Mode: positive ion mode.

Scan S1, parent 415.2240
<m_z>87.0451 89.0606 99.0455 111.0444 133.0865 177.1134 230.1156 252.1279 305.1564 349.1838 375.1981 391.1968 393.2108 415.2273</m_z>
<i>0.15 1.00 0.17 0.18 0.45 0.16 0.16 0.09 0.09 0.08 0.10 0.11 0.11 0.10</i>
Low-mass fragments fit 133.0865 C6H13O3+, 89.0606 C4H9O2+, 87.0451 C4H7O2+. Possible markers: 133.0865 (polyethylene glycol unit), 89.0606 (polyethylene glycol unit). Elutes at 282 s.

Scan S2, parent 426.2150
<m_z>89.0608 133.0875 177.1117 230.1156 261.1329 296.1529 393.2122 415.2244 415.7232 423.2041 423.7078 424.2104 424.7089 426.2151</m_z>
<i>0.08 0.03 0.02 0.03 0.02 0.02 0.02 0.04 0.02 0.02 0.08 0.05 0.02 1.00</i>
Low-mass fragments fit 89.0608 C4H9O2+. Possible markers: 89.0608 (polyethylene glycol unit). Elutes at 282 s.

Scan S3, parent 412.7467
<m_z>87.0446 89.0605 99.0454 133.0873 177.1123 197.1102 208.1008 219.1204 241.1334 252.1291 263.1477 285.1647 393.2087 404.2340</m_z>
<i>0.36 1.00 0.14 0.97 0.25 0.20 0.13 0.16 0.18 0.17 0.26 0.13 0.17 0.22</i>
Low-mass fragments fit 133.0873 C6H13O3+, 89.0605 C4H9O2+, 87.0446 C4H7O2+. Possible markers: 133.0873 (polyethylene glycol unit), 89.0605 (polyethylene glycol unit). Elutes at 282 s.

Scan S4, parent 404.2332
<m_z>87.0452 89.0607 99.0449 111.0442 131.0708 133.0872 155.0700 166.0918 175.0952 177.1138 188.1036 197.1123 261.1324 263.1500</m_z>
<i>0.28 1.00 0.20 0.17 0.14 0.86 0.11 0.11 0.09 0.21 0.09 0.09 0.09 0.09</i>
Low-mass fragments fit 133.0872 C6H13O3+, 99.0449 C5H7O2+, 89.0607 C4H9O2+, 87.0452 C4H7O2+. Possible markers: 133.0872 (polyethylene glycol unit), 89.0607 (polyethylene glycol unit). Elutes at 283 s.

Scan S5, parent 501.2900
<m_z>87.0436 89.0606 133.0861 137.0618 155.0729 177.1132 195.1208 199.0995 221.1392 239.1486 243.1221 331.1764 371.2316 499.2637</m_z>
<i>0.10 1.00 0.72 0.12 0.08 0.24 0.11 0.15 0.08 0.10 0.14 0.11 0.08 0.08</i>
<ion>"C4H7O2+" "C4H9O2+" "C6H13O3+" "" "" "C8H17O4+" "" "" "C10H21O5+" "" "" "" "" ""</ion>
Composition C22H45O12+; not identified further. A better scan would help confirm this. Elutes at 283 s.
Chance of each structure for C22H44O12 [M+H]+: COC(=O)CCOCCOCCOCCOCCOCCOCCOCCOCCOCCO: 8%; CC(=O)OCCOCCOCCOCCOCCOCCOCCOCCOCCOCCO (in silico): 3%; not listed: 89%

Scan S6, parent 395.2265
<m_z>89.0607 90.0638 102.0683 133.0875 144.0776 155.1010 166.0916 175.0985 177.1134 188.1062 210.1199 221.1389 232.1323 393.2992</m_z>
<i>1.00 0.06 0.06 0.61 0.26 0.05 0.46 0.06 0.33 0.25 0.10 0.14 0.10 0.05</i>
Low-mass fragments fit 144.0776 C5H10N3O2+, 89.0607 C4H9O2+. Possible markers: 89.0607 (polyethylene glycol unit). Elutes at 284 s.

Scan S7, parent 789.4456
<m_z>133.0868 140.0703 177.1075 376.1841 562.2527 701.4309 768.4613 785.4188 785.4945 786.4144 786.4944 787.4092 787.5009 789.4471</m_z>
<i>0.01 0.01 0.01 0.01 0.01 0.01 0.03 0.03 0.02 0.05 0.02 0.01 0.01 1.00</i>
Ion formula probably C34H70NaO18+. This ion alone may not settle the call. Elutes at 284 s.

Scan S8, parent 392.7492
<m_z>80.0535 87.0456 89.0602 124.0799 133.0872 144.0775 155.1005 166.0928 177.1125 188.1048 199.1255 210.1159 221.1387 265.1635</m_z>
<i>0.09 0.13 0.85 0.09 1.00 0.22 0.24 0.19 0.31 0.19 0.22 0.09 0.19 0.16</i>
Low-mass fragments fit 144.0775 C5H10N3O2+, 133.0872 C6H13O3+, 89.0602 C4H9O2+. Possible markers: 133.0872 (polyethylene glycol unit), 89.0602 (polyethylene glycol unit). Elutes at 284 s.

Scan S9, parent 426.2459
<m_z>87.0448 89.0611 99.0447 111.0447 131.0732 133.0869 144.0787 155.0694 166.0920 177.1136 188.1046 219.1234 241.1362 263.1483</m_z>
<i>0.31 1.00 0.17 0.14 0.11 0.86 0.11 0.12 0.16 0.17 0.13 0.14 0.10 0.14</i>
Low-mass fragments fit 133.0869 C6H13O3+, 111.0447 C6H7O2+, 99.0447 C5H7O2+, 87.0448 C4H7O2+. Possible markers: 133.0869 (polyethylene glycol unit). Elutes at 286 s.

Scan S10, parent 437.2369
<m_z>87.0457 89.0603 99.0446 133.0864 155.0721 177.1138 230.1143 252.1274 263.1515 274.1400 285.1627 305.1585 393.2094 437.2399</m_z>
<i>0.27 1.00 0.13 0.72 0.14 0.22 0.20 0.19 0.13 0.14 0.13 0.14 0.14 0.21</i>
Low-mass fragments fit 99.0446 C5H7O2+, 89.0603 C4H9O2+. Possible markers: 89.0603 (polyethylene glycol unit). Elutes at 286 s.

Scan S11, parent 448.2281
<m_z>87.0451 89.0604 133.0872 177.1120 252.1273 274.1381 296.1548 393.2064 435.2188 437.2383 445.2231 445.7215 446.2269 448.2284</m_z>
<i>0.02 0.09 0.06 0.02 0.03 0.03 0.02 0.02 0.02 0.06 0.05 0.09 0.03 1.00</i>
Low-mass fragments fit 133.0872 C6H13O3+, 89.0604 C4H9O2+, 87.0451 C4H7O2+. Possible markers: 133.0872 (polyethylene glycol unit), 89.0604 (polyethylene glycol unit). Elutes at 286 s.

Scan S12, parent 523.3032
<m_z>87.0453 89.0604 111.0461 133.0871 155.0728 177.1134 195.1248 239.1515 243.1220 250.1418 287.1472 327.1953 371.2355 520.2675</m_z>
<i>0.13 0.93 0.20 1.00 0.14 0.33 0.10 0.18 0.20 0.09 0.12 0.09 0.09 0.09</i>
<ion>"C4H7O2+" "" "" "" "" "" "C8H19O5+" "" "C10H20NaO5+" "" "C12H24NaO6+" "C19H28NaO3+" "C25H32NaO+" ""</ion>
Ion formula probably C30H44NaO6+. A better scan would help confirm this. Elutes at 286 s.

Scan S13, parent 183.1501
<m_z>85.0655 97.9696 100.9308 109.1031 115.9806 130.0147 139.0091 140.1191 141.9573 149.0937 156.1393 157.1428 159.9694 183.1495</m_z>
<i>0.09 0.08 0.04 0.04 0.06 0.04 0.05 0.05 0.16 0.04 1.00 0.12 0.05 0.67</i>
<ion>"C5H9O+ (loss of C5H10N2)" "" "" "" "" "" "" "" "" "" "C9H18NO+ (loss of HCN)" "" "" "C10H19N2O+ precursor"</ion>
Likely formula C10H18N2O ([M+H]+, ion C10H19N2O+). A better scan would help confirm this. Elutes at 288 s.

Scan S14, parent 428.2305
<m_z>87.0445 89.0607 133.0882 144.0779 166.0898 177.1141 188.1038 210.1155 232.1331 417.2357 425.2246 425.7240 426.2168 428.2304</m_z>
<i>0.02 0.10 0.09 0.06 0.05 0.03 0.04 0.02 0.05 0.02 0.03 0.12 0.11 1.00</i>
Low-mass fragments fit 89.0607 C4H9O2+, 87.0445 C4H7O2+. Possible markers: 89.0607 (polyethylene glycol unit). Elutes at 288 s.

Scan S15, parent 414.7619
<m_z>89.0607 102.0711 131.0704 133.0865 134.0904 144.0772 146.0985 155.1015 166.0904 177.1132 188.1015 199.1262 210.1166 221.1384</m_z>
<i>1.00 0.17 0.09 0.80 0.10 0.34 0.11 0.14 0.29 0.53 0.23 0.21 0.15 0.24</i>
Low-mass fragments fit 144.0772 C5H10N3O2+, 133.0865 C6H13O3+, 89.0607 C4H9O2+. Possible markers: 133.0865 (polyethylene glycol unit), 89.0607 (polyethylene glycol unit). Elutes at 289 s.

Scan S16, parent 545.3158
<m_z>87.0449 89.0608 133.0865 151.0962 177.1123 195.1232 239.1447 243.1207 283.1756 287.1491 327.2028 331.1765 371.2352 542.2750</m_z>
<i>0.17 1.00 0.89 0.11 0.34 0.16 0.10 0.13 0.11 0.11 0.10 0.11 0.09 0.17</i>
<ion>"C4H7O2+" "C4H9O2+" "C6H13O3+" "" "C8H17O4+" "C8H19O5+" "C17H19O+" "" "C12H27O7+" "" "C14H31O8+" "" "" ""</ion>
Ion formula probably C24H49O13+. A better scan would help confirm this. Elutes at 289 s.

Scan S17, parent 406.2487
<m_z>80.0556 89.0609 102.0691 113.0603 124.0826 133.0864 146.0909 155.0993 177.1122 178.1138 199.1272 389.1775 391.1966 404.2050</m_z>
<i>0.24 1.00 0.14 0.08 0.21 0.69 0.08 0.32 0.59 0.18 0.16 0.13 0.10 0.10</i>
Low-mass fragments fit 113.0603 C6H9O2+, 89.0609 C4H9O2+. Possible markers: 89.0609 (polyethylene glycol unit). Elutes at 290 s.

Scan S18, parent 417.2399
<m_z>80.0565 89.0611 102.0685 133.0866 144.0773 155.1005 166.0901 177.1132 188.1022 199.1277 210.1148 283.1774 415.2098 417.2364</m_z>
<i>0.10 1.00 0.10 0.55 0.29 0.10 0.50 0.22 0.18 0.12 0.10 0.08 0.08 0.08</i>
Low-mass fragments fit 144.0773 C5H10N3O2+, 133.0866 C6H13O3+. Possible markers: 133.0866 (polyethylene glycol unit). Elutes at 290 s.

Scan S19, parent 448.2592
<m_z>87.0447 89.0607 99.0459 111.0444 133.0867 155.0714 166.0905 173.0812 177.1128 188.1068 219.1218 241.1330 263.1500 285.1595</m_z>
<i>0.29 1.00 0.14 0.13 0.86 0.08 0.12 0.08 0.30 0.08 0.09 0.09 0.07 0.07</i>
Low-mass fragments fit 155.0714 C8H11O3+, 133.0867 C6H13O3+, 89.0607 C4H9O2+, 87.0447 C4H7O2+. Possible markers: 133.0867 (polyethylene glycol unit), 89.0607 (polyethylene glycol unit). Elutes at 290 s.

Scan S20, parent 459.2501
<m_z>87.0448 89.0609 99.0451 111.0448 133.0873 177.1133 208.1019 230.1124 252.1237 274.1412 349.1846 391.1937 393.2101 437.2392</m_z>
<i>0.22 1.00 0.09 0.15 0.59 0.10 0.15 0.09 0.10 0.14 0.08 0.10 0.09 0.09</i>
Low-mass fragments fit 133.0873 C6H13O3+, 111.0448 C6H7O2+, 99.0451 C5H7O2+, 89.0609 C4H9O2+, 87.0448 C4H7O2+. Possible markers: 133.0873 (polyethylene glycol unit), 89.0609 (polyethylene glycol unit). Elutes at 291 s.

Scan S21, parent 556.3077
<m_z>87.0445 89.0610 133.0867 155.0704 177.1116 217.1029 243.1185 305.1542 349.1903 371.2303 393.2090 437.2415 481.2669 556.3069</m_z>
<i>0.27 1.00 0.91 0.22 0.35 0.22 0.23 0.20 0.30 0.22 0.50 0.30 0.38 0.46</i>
Low-mass fragments fit 133.0867 C6H13O3+, 87.0445 C4H7O2+. Possible markers: 133.0867 (polyethylene glycol unit). Elutes at 292 s.

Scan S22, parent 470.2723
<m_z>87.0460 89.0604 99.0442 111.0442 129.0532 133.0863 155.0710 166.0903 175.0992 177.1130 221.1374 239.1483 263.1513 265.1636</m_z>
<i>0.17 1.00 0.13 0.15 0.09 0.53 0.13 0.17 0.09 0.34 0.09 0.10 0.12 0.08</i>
Low-mass fragments fit 155.0710 C8H11O3+, 89.0604 C4H9O2+. Possible markers: 89.0604 (polyethylene glycol unit). Elutes at 295 s.

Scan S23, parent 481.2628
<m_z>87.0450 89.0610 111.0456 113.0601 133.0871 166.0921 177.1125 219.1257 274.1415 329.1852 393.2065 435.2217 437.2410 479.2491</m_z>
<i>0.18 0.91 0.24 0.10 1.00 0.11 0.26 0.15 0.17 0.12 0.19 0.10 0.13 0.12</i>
<ion>"C4H7O2+" "C4H9O2+ (piece *CCOCCO)" "C6H7O2+" "C6H9O2+" "C6H13O3+ (piece *CCOCCOCCO)" "" "C8H17O4+ (piece *CCOCCOCCOCCO)" "" "" "" "" "C18H36NaO10+ (loss of C2H6O)" "" ""</ion>
[M+Na]+ of C20H42O11, probably decaethylene glycol, OCCOCCOCCOCCOCCOCCOCCOCCOCCOCCO. Elutes at 295 s.
Chance of each structure for C20H42O11 [M+Na]+: decaethylene glycol, OCCOCCOCCOCCOCCOCCOCCOCCOCCOCCO: 85%; not listed: 15%

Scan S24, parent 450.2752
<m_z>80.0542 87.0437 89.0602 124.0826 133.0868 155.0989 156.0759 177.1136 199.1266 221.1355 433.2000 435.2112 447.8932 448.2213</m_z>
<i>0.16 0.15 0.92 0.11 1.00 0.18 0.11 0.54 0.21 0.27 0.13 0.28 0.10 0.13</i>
Low-mass fragments fit 133.0868 C6H13O3+, 89.0602 C4H9O2+. Possible markers: 133.0868 (polyethylene glycol unit), 89.0602 (polyethylene glycol unit). Elutes at 298 s.

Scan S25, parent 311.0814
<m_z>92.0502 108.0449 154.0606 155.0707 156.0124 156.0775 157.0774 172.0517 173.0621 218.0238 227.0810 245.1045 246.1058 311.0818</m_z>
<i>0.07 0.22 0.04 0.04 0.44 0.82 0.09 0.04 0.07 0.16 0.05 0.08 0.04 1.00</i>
<ion>"C6H6N+ (piece *c1ccc(N)cc1)" "C6H6NO+" "" "C8H11O3+" "C6H6NO2S+ (piece *S(=O)(=O)c1ccc(N)cc1)" "C6H10N3O2+ (piece *Nc1cc(OC)nc(OC)n1)" "C10H9N2+" "C9H6N3O+" "" "C6H8N3O4S+ (piece *S(=O)(=O)Nc1cc(OC)nc(OC)n1)" "" "C12H13N4O2+ (loss of H2O2S)" "" "C12H15N4O4S+ precursor"</ion>
[M+H]+ of C12H14N4O4S, probably Sulfadimethoxine, COc1cc(NS(=O)(=O)c2ccc(N)cc2)nc(OC)n1. Elutes at 300 s.
Chance of each structure for C12H14N4O4S [M+H]+: Sulfadimethoxine, COc1cc(NS(=O)(=O)c2ccc(N)cc2)nc(OC)n1: 77%; sulphamoprine, COc1cc(OC)nc(NS(=O)(=O)c2ccc(N)cc2)n1: 9%; Sulfadoxine, COc1ncnc(NS(=O)(=O)c2ccc(N)cc2)c1OC: 5%; not listed: 9%

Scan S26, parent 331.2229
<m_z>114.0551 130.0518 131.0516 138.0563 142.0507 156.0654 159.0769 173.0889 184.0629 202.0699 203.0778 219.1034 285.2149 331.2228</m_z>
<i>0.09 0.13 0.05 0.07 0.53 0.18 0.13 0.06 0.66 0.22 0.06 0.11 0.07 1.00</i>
Ion formula probably C16H31N2O5+. This spectrum alone may not be enough to confirm it. Elutes at 330 s.

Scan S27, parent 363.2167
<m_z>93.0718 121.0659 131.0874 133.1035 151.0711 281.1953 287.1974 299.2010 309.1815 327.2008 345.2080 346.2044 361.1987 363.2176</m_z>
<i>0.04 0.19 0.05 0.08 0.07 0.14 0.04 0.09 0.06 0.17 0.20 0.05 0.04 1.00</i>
Likely formula C21H30O5 ([M+H]+, ion C21H31O5+). Elutes at 334 s.

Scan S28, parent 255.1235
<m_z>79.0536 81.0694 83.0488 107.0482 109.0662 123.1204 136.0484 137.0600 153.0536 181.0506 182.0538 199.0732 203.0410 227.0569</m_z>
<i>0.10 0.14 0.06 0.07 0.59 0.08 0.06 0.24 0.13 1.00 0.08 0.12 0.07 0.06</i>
<ion>"" "C6H9+" "C5H7O+" "" "C7H9O+" "" "" "C8H9O2+" "" "C9H9O4+ (loss of C4H10O)" "" "" "" ""</ion>
Ion formula probably C13H19O5+. A better scan would help confirm this. Elutes at 336 s.

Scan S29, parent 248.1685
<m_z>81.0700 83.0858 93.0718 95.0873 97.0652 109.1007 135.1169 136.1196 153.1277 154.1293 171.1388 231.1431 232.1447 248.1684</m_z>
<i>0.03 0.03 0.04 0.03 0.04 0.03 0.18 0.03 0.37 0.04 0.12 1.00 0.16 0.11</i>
<ion>"" "" "" "" "C6H9O+" "" "C10H15+" "" "C10H17O+ (loss of C2H9NOS)" "" "C10H19O2+ (loss of C2H7NS)" "C12H23O2S+ (loss of NH3)" "" "C12H26NO2S+ precursor"</ion>
Ion formula probably C12H26NO2S+. Elutes at 337 s.

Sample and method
Source: Mus musculus
Instrument: maXis 4G
Study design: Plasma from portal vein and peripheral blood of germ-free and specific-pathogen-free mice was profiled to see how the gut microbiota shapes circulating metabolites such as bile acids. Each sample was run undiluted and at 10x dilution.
Material: peripheral blood plasma
Extract: methanol
Setting: germ-free
Dose: undiluted
Project: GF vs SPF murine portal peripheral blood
Keywords: blood, mouse, bile acids, portal, peripheral, SPF
